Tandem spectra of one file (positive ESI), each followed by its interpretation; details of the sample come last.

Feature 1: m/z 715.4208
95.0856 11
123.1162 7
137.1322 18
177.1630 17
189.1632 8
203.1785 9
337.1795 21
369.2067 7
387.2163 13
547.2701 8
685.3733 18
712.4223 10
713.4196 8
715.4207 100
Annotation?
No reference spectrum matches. Formula: undetermined. Low-mass fragments fit 123.1162 C9H15+, 95.0856 C7H11+. It comes off at 16.4 min.

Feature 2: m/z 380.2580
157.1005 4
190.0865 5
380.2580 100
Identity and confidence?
Ion C25H34NO2+, likely [M+H]+ of C25H33NO2; structure open. This scan alone may not settle the call. Estimated probability 0.72. It comes off at 16.4 min.
Annotated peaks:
  m/z 380.2580 C25H34NO2+ precursor
  m/z 190.0865 C11H12NO2+ (loss of C14H22)
  m/z 157.1005 C12H13+
Candidates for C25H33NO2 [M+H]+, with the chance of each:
  CC1=CCCC2C1(C)C=CC(C)C2(C)Cc1cc(N2CCCC2=O)ccc1O (in silico) 0.06
  C=CC(CC=CCC)CC=CC(CCC)C1CC(=O)N(c2ccccc2)C1=O 0.04
  not listed 0.90

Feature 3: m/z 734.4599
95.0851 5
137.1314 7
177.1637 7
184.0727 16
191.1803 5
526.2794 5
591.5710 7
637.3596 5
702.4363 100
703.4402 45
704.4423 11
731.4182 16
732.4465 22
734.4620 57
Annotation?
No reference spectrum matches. Formula: undetermined. Mass differences fit CH4O to 702.4363. Low-mass fragments fit 95.0851 C7H11+. It comes off at 16.4 min.

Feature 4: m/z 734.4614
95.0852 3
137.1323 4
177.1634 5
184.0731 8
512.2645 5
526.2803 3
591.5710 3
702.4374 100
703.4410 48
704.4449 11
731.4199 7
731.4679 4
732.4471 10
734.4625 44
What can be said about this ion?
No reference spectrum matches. Ranked ion formulas (unconfirmed): C44H64NO8+, score 0.38. Mass differences fit CH4O to 702.4374. It comes off at 16.4 min.

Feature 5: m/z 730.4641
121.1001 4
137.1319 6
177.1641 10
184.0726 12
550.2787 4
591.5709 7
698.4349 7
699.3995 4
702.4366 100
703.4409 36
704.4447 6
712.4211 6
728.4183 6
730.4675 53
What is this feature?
A weak lead: PS 32:3, C38H68NO10P, [M+H]+. Estimated probability 0.58. It comes off at 16.4 min.
Annotated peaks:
  m/z 730.4675 C38H69NO10P+ precursor
  m/z 702.4366 C36H65NO10P+ (loss of C2H4)
  m/z 698.4349 C37H65NO9P+ (loss of CH4O)
  m/z 550.2787 C25H45NO10P+ (loss of C13H24)
  m/z 184.0726 C5H15NO4P+
  m/z 121.1001 C9H13+

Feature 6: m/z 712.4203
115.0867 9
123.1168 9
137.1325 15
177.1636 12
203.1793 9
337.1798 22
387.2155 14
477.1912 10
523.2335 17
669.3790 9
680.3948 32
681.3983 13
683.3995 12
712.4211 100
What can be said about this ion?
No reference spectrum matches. Formula: undetermined. Mass differences fit CH4O to 680.3948. Low-mass fragments fit 123.1168 C9H15+, 115.0867 C5H11N2O+. It comes off at 16.5 min.

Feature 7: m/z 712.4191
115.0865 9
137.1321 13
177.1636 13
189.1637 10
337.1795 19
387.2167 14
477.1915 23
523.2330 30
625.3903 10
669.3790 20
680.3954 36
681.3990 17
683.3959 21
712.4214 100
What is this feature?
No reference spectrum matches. Ranked ion formulas (unconfirmed): C44H58NO7+, score 0.10. Mass differences fit CH4O to 680.3954. Low-mass fragments fit 115.0865 C5H11N2O+. It comes off at 16.5 min.

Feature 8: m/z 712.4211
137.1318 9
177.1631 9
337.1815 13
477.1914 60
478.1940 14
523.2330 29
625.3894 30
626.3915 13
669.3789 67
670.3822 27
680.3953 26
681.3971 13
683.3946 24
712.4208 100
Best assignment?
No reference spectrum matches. Ranked ion formulas (unconfirmed): C44H58NO7+, score 0.10. Mass differences fit CH4O to 680.3953. It comes off at 16.5 min.

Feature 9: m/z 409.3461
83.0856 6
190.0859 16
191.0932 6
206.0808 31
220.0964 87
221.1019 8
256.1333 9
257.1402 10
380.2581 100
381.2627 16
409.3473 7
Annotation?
The ion is C29H45O+. This scan alone may not settle the call. Some main peaks are unassigned, so the spectrum may be mixed. It comes off at 16.5 min.

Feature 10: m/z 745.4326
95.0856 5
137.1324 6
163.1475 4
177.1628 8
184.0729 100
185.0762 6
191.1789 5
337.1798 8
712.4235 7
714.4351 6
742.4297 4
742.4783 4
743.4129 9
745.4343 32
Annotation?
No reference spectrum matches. Formula: undetermined. Low-mass fragments fit 95.0856 C7H11+. It comes off at 16.5 min.

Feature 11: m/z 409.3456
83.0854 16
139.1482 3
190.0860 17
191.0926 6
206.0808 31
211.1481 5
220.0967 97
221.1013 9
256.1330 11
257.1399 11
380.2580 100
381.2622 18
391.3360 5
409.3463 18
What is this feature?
The ion is C29H45O+. This scan alone may not settle the call. Some main peaks are unassigned, so the spectrum may be mixed. It comes off at 16.5 min.

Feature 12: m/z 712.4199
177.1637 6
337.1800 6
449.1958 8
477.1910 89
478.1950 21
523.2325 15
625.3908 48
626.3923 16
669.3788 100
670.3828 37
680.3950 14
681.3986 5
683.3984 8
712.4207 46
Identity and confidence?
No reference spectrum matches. Ranked ion formulas (unconfirmed): C44H58NO7+, score 0.17. Mass differences fit CH4O to 680.3950. It comes off at 16.5 min.

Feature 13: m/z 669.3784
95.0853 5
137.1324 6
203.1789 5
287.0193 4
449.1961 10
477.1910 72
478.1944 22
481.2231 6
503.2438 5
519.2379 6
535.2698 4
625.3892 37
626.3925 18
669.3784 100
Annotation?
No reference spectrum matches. Ranked ion formulas (unconfirmed): C42H53O7+, score 0.18. Mass differences fit CO2 to 625.3892. Low-mass fragments fit 95.0853 C7H11+. It comes off at 16.6 min.

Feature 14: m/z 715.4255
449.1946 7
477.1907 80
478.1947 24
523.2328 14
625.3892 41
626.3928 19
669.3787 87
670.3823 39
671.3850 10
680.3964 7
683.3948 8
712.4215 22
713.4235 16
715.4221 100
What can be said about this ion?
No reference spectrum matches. Formula: undetermined. Mass differences fit C2H6O to 669.3787. It comes off at 16.6 min.

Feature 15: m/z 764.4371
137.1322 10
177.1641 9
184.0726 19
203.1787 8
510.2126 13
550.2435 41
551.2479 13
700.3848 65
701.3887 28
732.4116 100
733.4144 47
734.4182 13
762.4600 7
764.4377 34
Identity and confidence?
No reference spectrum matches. Formula: undetermined. Mass differences fit CH4O to 732.4116. It comes off at 16.6 min.

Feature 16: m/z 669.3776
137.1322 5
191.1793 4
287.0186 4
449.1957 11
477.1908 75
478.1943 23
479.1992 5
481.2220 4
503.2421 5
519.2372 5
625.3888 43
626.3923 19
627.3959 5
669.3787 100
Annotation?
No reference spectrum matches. Ranked ion formulas (unconfirmed): C42H53O7+, score 0.13. Mass differences fit CO2 to 625.3888. It comes off at 16.6 min.

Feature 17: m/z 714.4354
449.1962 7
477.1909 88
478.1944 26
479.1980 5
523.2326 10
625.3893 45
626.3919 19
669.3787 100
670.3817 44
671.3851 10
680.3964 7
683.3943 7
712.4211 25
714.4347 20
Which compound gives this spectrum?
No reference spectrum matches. Ranked ion formulas (unconfirmed): C44H60NO7+, score 0.11. Mass differences fit C2H7N to 669.3787. It comes off at 16.6 min.

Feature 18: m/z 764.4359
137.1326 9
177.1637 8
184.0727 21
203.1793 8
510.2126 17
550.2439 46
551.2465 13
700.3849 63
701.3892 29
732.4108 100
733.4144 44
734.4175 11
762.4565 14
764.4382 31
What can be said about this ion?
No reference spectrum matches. Formula: undetermined. Mass differences fit CH4O to 732.4108. It comes off at 16.6 min.

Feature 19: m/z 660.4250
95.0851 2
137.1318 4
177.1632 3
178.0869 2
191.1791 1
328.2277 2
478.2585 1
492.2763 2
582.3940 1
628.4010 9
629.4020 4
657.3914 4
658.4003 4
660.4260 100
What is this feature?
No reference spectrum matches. Formula: undetermined. Mass differences fit CH4O to 628.4010. Low-mass fragments fit 95.0851 C7H11+. It comes off at 16.6 min.

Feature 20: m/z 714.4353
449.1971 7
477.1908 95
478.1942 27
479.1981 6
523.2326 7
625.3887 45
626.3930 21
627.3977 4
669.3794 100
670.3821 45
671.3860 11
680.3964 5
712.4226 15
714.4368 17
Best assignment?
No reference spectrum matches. Ranked ion formulas (unconfirmed): C44H60NO7+, score 0.15. Mass differences fit C2H7N to 669.3794. It comes off at 16.6 min.

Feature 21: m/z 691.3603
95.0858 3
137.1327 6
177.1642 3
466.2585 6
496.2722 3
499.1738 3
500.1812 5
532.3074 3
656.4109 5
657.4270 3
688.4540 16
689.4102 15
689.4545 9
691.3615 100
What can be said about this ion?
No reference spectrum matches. Formula: undetermined. Low-mass fragments fit 95.0858 C7H11+. It comes off at 16.6 min.

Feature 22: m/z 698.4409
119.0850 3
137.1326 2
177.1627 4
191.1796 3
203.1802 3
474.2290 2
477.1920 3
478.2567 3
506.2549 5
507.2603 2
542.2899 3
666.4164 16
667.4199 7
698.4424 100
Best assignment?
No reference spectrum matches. Formula: undetermined. Mass differences fit CH4O to 666.4164. Low-mass fragments fit 119.0850 C9H11+. It comes off at 16.7 min.

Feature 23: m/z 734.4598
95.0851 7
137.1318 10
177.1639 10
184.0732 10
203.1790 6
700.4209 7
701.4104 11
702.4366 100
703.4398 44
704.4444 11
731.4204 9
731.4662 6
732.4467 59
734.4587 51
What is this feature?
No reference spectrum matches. Formula: undetermined. Low-mass fragments fit 95.0851 C7H11+. It comes off at 16.7 min.

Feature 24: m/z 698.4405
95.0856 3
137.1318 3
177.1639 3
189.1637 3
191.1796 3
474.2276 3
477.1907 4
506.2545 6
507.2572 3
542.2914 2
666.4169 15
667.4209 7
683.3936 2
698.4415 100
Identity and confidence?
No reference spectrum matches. Formula: undetermined. Mass differences fit CH4O to 666.4169. Low-mass fragments fit 95.0856 C7H11+. It comes off at 16.7 min.

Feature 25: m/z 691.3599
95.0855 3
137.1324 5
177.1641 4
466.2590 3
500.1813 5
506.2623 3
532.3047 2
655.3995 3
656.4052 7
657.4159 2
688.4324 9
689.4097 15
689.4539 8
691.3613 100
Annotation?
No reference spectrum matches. Formula: undetermined. Low-mass fragments fit 95.0855 C7H11+. It comes off at 16.7 min.

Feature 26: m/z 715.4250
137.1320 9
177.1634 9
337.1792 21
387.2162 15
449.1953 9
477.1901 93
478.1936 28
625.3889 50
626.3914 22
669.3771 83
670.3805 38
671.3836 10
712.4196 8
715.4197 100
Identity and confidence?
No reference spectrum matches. Formula: undetermined. It comes off at 16.7 min.

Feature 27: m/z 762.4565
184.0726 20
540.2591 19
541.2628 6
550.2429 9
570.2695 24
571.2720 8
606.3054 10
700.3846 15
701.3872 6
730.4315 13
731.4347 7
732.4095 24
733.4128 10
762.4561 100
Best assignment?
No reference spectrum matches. Formula: undetermined. Mass differences fit CH4O to 730.4315. It comes off at 16.7 min.

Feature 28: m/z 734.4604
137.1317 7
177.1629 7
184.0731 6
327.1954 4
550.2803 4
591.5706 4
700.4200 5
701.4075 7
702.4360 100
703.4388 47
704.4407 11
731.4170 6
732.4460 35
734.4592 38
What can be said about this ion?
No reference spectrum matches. Ranked ion formulas (unconfirmed): C44H64NO8+, score 0.10. Mass differences fit CH4O to 702.4360. It comes off at 16.7 min.

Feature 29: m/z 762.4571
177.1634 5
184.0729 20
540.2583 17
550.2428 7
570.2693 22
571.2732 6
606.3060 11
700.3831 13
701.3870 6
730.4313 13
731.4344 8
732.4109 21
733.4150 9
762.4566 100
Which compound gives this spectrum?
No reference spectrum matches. Formula: undetermined. Mass differences fit CH4O to 730.4313. It comes off at 16.7 min.

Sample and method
Species: Ircinia (sponge)
Setting: Solomon Islands
Extract: dichloromethane-methanol (1:1)
Method: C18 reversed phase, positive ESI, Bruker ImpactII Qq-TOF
Material: frozen sponge tissue
Study: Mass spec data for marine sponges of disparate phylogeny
